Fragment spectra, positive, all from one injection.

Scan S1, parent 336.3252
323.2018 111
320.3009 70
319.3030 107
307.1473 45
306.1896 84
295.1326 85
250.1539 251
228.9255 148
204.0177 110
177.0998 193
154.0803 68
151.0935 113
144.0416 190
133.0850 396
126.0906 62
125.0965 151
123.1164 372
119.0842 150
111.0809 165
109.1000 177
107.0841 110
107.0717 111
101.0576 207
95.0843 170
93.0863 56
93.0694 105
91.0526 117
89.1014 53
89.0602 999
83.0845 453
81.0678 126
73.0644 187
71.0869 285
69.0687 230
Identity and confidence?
Tentative composition C22H42NO+. A better scan would help confirm this. Elutes at 1244 s.

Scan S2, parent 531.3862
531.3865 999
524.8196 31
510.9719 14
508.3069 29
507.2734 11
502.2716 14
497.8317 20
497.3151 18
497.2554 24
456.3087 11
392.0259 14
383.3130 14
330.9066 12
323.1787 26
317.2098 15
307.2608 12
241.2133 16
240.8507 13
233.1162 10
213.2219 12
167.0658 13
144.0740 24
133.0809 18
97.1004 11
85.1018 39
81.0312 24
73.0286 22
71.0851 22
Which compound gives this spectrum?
Tentative composition C27H56NaO8+. A better scan would help confirm this. Elutes at 1261 s.

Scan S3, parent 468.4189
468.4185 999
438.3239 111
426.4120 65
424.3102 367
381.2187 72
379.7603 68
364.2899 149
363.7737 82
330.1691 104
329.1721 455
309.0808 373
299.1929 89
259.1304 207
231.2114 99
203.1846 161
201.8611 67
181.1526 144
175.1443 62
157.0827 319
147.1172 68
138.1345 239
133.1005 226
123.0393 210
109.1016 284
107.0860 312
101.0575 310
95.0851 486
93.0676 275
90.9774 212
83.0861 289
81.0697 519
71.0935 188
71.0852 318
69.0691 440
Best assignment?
No confident formula. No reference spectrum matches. Elutes at 1304 s.

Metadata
Organism or sample type: Homo sapiens
Acquired on: 6540 Q-TOF LC/MS
Treatment: unstimulated control
Material: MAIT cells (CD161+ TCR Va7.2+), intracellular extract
Time: 16 h
Data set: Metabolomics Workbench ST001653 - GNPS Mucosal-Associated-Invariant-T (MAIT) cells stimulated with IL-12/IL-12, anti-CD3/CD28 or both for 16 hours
